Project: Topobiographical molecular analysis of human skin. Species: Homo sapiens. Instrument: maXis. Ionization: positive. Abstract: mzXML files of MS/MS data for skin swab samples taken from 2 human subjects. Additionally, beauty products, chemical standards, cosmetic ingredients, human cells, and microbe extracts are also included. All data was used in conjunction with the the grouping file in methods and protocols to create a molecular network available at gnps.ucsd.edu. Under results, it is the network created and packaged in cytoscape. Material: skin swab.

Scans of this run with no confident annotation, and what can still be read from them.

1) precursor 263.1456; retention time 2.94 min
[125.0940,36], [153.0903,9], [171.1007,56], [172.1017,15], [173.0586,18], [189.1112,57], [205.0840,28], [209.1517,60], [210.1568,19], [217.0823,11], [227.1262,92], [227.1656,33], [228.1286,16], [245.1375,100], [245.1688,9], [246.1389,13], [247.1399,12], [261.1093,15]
Tentatively the lipid MG 9:1;O2 (C12H22O6, [M+H]+). Confidence 0.58.
Fragment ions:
  125.0940: C8H13O+
  153.0903: C9H13O2+
  171.1007: C9H15O3+ loss of C3H8O3
  189.1112: C9H17O4+ loss of C3H6O2
  227.1262: C12H19O4+ loss of 2 H2O
  245.1375: C12H21O5+ loss of H2O

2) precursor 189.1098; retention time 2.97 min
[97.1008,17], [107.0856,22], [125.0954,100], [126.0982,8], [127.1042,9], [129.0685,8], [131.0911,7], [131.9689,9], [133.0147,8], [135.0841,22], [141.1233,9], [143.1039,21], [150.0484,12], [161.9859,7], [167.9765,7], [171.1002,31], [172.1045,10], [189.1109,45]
[M+H]+ of C9H16O4; best candidate, uncertain: Azelaic acid, O=C(O)CCCCCCCC(=O)O. Confidence 0.65.
Ranked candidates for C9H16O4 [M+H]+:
  Azelaic acid, O=C(O)CCCCCCCC(=O)O (0.65)
  something else (0.35)
Fragment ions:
  97.1008: C7H13+ loss of C2H4O4
  107.0856: C8H11+ loss of CH6O4
  125.0954: C8H13O+ loss of CH2O2 + H2O
  171.1002: C9H15O3+ loss of H2O
  189.1109: C9H17O4+ precursor

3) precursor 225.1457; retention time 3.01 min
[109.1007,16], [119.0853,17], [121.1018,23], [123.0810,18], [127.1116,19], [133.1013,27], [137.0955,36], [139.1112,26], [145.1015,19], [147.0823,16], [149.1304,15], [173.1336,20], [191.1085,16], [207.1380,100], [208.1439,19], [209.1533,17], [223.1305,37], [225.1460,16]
Likely formula C13H20O3 ([M+H]+, ion C13H21O3+). This scan alone may not settle the call. Confidence 0.72.
Fragment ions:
  109.1007: C8H13+
  119.0853: C9H11+
  121.1018: C9H13+
  123.0810: C8H11O+
  127.1116: C8H15O+ loss of C5H6O2
  133.1013: C10H13+ loss of C3H8O3
  137.0955: C9H13O+ loss of C4H8O2
  139.1112: C9H15O+ loss of C4H6O2
  145.1015: C11H13+ loss of C2H8O3
  149.1304: C11H17+ loss of C2H4O3
  207.1380: C13H19O2+ loss of H2O
  225.1460: C13H21O3+ precursor

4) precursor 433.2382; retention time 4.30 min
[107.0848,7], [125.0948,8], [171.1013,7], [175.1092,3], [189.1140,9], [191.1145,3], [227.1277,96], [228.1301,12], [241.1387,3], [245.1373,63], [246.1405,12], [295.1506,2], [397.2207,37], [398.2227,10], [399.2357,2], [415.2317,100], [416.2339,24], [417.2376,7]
Ion formula probably C21H37O9+.
Fragment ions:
  107.0848: C8H11+
  125.0948: C8H13O+
  171.1013: C9H15O3+
  227.1277: C12H19O4+
  245.1373: C12H21O5+
  397.2207: C21H33O7+ loss of 2 H2O
  415.2317: C21H35O8+ loss of H2O

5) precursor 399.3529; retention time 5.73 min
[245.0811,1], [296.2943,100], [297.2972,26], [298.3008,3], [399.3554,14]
Likely pendecamaine, CCCCCCCCCCCCCCCC(=O)NCCC[N+](C)(C)CC(=O)[O-] or a close isomer (C23H46N2O3, [M+H]+). Confidence 0.80.
Ranked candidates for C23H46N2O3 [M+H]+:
  pendecamaine, CCCCCCCCCCCCCCCC(=O)NCCC[N+](C)(C)CC(=O)[O-] (0.80)
  something else (0.20)
Fragment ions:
  296.2943: C19H38NO+
  399.3554: C23H47N2O3+ precursor

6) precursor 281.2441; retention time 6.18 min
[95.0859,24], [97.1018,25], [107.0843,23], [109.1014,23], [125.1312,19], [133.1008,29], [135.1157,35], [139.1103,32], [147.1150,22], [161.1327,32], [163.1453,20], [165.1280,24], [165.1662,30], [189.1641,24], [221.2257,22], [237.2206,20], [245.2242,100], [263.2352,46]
Ion formula probably C18H33O2+. This scan alone may not settle the call. Confidence 0.84.
Fragment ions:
  95.0859: C7H11+
  97.1018: C7H13+
  107.0843: C8H11+
  109.1014: C8H13+
  125.1312: C9H17+
  133.1008: C10H13+
  135.1157: C10H15+
  139.1103: C9H15O+
  147.1150: C11H15+
  163.1453: C12H19+
  165.1280: C11H17O+
  221.2257: C16H29+ loss of C2H4O2
  237.2206: C16H29O+ loss of C2H4O
  245.2242: C18H29+ loss of 2 H2O
  263.2352: C18H31O+ loss of H2O

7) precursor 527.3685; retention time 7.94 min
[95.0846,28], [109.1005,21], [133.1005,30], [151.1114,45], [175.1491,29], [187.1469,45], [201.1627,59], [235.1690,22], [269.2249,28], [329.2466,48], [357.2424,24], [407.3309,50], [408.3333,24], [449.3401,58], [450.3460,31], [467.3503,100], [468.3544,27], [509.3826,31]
Composition C33H51O5+; not identified further. This scan alone may not settle the call. Confidence 0.96.
Ranked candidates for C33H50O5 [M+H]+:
  COC(=O)C12CCC3(C)C(=CCC4C5(C)CCC(=O)C(C)(C)C5CCC43C)C1CC(C)(C)C(OC(C)=O)C2 (0.06)
  COC(=O)C12CCC(C)=C(C=CC34OC3(C)CCC3C(C)(C)C(OC(C)=O)CCC34C)C1CC(C)(C)CC2 (0.04)
  something else (0.90)
Fragment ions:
  95.0846: C7H11+
  109.1005: C8H13+
  133.1005: C10H13+
  151.1114: C10H15O+
  175.1491: C13H19+
  187.1469: C14H19+
  201.1627: C15H21+
  235.1690: C15H23O2+
  269.2249: C20H29+
  329.2466: C22H33O2+
  357.2424: C23H33O3+
  407.3309: C29H43O+
  449.3401: C31H45O2+ loss of C2H6O3
  467.3503: C31H47O3+ loss of C2H4O2

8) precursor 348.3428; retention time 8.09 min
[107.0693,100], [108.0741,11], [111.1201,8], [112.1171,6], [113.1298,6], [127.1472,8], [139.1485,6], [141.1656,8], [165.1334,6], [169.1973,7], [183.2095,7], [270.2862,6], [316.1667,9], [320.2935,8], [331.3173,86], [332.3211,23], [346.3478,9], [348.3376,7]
Likely formula C20H42O3 ([M+NH4]+, ion C20H46NO3+). This scan alone may not settle the call. Confidence 0.84.
Ranked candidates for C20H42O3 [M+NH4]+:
  2-(2-hexadecoxyethoxy)ethanol, CCCCCCCCCCCCCCCCOCCOCCO (0.28)
  something else (0.72)
Fragment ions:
  107.0693: C4H11O3+
  127.1472: C9H19+
  139.1485: C10H19+
  183.2095: C13H27+
  331.3173: C20H43O3+ loss of NH3

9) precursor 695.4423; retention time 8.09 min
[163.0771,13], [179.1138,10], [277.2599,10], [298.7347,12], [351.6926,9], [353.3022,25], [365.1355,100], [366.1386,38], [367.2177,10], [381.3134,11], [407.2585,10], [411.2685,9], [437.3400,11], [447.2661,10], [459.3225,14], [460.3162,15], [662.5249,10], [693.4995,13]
Ion formula probably C37H68KO9+. Another ion of the same compound would help confirm this.

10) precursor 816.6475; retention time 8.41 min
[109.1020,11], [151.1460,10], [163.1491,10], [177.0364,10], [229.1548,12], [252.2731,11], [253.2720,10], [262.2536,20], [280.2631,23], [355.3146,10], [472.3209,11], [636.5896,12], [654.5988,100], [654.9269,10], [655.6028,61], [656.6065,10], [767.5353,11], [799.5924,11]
Tentatively the lipid HexCer 40:1;O4 (C46H89NO10, [M+H]+). This scan alone may not settle the call. Confidence 0.67.
Fragment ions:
  109.1020: C8H13+
  151.1460: C11H19+
  163.1491: C12H19+
  177.0364: C6H9O6+
  229.1548: C16H21O+
  262.2536: C18H32N+
  280.2631: C18H34NO+
  355.3146: C22H43O3+
  472.3209: C25H46NO7+
  636.5896: C40H78NO4+
  654.5988: C40H80NO5+
  655.6028: C44H79O3+

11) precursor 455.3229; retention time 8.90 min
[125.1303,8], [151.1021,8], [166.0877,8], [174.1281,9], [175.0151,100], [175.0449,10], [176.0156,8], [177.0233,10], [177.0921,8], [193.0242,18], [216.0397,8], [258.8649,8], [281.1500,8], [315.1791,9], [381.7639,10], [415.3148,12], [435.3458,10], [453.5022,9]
Ion formula probably C26H48O4P+. This scan alone may not settle the call. Confidence 0.66.
Ranked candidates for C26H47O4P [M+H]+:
  bis(8-methylnonyl) phenyl phosphate, CC(C)CCCCCCCOP(=O)(OCCCCCCCC(C)C)Oc1ccccc1 (0.09)
  didecyl phenyl phosphate, CCCCCCCCCCOP(=O)(OCCCCCCCCCC)Oc1ccccc1 (0.05)
  something else (0.86)
Fragment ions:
  125.1303: C9H17+
